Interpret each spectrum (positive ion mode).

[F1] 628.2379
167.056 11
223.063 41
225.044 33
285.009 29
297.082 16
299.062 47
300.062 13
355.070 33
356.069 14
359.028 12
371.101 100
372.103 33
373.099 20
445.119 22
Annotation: Likely siloxane background ion. Observed at 16.3 min.

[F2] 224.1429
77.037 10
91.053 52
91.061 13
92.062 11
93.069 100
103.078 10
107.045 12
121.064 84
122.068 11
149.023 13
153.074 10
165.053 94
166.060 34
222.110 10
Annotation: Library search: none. Tentative formulas, best first: C11H18N3O2+, score 0.09. Observed at 20.0 min.

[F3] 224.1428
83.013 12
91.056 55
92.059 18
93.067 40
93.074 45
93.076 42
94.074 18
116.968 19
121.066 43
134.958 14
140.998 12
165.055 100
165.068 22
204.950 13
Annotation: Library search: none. No confident formula. Losses from the precursor: C3H9N to 165.068. Observed at 18.8 min.

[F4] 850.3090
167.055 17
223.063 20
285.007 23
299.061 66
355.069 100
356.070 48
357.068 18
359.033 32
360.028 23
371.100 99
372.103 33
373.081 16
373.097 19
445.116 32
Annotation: Likely siloxane background ion. Observed at 16.7 min.

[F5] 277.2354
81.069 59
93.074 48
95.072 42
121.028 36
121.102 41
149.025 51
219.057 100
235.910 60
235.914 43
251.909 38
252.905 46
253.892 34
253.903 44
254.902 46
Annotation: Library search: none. No confident formula. Observed at 14.1 min.

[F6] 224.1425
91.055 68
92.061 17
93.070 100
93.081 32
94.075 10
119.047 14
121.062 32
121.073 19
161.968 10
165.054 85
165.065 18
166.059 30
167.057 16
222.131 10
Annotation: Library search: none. No confident formula. Losses from the precursor: C3H9N to 165.065. Observed at 19.2 min.

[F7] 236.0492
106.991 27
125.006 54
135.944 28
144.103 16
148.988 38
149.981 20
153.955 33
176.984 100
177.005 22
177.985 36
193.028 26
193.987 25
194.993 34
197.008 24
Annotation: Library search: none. No confident formula. Observed at 17.7 min.

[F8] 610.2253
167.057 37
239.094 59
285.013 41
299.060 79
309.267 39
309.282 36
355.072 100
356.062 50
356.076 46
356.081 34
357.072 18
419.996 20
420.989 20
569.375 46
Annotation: Likely siloxane background ion. This scan alone may not settle the call. Observed at 16.0 min.

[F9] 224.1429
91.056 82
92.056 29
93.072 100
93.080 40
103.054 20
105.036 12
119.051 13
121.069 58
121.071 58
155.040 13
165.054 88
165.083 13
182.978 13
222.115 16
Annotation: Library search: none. No confident formula. Low-mass fragments fit 93.072 C7H9+. Observed at 19.7 min.

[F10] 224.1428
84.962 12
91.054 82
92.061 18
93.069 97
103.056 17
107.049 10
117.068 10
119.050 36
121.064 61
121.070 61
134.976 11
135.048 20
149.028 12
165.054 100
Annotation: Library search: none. Tentative formulas, best first: C11H18N3O2+, score 0.11. Observed at 19.8 min.

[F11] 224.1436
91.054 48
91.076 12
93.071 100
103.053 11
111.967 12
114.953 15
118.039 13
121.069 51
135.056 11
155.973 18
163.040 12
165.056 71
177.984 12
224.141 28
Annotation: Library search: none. No confident formula. Low-mass fragments fit 93.071 C7H9+, 91.076 C4H11O2+. Observed at 18.5 min.

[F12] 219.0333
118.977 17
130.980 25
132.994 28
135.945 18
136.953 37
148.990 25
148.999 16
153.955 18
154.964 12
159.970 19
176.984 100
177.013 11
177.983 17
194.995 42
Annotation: Probably not a sample metabolite as such: iron adduct ion, FeC7H15O4+. Observed at 17.5 min.

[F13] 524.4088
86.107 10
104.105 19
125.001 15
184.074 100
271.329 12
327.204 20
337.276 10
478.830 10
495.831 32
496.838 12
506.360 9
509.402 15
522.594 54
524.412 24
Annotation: Ion C27H59NO6P+, likely [M+H]+ of C27H58NO6P; structure open. Observed at 14.8 min.

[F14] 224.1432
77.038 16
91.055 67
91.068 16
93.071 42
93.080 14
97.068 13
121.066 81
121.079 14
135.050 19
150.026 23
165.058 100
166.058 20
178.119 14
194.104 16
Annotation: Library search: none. No confident formula. Low-mass fragments fit 93.071 C7H9+. Observed at 19.0 min.

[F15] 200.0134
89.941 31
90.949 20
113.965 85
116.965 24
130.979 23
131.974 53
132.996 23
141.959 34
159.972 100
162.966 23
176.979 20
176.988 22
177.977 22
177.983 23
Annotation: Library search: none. No confident formula. Observed at 17.5 min.

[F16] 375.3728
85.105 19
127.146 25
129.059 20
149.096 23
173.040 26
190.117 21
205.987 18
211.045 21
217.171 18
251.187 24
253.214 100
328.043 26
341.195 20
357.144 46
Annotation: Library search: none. No confident formula. Observed at 16.5 min.

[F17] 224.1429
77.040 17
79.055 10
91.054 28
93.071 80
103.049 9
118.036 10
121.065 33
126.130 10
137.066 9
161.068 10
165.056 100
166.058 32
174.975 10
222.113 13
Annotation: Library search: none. No confident formula. Low-mass fragments fit 93.071 C7H9+. Observed at 19.4 min.

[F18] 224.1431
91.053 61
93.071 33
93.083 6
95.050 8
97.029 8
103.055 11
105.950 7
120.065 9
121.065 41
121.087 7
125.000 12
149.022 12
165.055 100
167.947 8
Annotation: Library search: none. No confident formula. Low-mass fragments fit 93.071 C7H9+. Observed at 19.8 min.

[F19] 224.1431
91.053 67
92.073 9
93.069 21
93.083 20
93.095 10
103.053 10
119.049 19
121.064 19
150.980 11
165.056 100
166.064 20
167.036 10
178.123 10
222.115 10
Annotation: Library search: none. Tentative formulas, best first: C16H18N+, score 0.38. Low-mass fragments fit 92.073 C3H10NO2+. Observed at 18.2 min.

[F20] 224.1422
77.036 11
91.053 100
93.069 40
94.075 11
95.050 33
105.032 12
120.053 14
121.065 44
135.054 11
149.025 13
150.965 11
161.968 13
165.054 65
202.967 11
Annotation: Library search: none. Tentative formulas, best first: C11H18N3O2+, score 0.15. Observed at 18.5 min.

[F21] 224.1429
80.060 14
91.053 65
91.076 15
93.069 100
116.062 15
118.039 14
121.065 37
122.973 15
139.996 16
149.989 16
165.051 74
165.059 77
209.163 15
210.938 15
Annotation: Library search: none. No confident formula. Low-mass fragments fit 91.076 C4H11O2+. Observed at 18.2 min.

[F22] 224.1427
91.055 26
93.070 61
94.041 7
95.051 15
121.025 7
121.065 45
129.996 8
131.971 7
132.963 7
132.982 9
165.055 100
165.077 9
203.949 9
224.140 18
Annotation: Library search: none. Tentative formulas, best first: C11H18N3O2+, score 0.11. Low-mass fragments fit 95.051 C6H7O+. Observed at 19.1 min.

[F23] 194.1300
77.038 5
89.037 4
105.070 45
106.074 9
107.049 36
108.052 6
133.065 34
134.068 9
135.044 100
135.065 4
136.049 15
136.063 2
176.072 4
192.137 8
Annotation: The ion is C10H16N3O+. This scan alone may not settle the call. Observed at 16.8 min.
Possible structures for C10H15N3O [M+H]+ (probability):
  Guanoxyfen, N=C(N)NCCCOc1ccccc1 39%
  N-[2-(1H-imidazol-5-yl)ethyl]-3-methylbut-2-enamide, CC(C)=CC(=O)NCCc1cnc[nH]1 9%
  N-(4-aminobutyl)pyridine-2-carboxamide, NCCCCNC(=O)c1ccccn1 3%
  something else 49%
Fragment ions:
  77.038 C6H5+
  89.037 C7H5+
  105.070 C8H9+
  107.049 C7H7O+
  133.065 C9H9O+

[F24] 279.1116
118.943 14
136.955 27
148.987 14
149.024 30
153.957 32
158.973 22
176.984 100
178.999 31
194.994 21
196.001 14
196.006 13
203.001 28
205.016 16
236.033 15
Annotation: Likely metal adduct ion. Observed at 17.5 min.

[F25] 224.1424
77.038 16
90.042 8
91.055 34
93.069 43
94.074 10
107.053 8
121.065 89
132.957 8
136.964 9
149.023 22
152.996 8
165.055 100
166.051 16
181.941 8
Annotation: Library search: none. Tentative formulas, best first: C11H18N3O2+, score 0.09. Observed at 17.8 min.

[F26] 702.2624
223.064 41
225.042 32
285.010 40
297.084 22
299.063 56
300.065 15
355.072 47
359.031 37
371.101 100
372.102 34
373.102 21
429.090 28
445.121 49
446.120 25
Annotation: Likely siloxane background ion. Observed at 15.5 min.

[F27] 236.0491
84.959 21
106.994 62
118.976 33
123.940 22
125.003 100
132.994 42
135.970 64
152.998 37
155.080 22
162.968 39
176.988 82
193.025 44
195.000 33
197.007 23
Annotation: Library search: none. No confident formula. Observed at 19.0 min.

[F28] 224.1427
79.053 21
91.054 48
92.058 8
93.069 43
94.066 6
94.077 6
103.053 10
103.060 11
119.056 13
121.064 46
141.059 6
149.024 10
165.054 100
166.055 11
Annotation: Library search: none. Tentative formulas, best first: C11H18N3O2+, score 0.11. Low-mass fragments fit 94.066 C6H8N+. Observed at 19.1 min.

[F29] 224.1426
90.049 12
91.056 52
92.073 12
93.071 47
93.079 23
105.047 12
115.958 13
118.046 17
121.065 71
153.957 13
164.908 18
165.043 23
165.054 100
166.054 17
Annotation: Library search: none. No confident formula. Low-mass fragments fit 93.071 C7H9+, 92.073 C3H10NO2+. Observed at 18.4 min.

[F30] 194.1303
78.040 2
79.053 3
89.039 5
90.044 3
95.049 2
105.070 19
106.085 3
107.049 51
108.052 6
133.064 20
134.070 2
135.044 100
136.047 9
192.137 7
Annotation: Best ion formula, uncertain: C10H16N3O+. This scan alone may not settle the call. Observed at 16.9 min.

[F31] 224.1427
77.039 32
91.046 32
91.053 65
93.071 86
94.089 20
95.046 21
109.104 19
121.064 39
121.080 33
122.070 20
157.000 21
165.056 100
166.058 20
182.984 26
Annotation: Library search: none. No confident formula. Low-mass fragments fit 93.071 C7H9+. Observed at 20.1 min.
